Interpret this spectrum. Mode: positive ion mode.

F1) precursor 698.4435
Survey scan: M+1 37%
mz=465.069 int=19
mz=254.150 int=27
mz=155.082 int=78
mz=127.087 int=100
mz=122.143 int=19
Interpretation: Small ions: 155.082 C7H11N2O2+, 127.087 C6H11N2O+. Elutes at 261 s. Energy setting: 50.

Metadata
Species: Escherichia coli
MS platform: Thermo Orbitrap Exploris 240
Material: culture supernatant
Time: 2 h
Strain: clinical isolate
Dose: 4x MIC
Title: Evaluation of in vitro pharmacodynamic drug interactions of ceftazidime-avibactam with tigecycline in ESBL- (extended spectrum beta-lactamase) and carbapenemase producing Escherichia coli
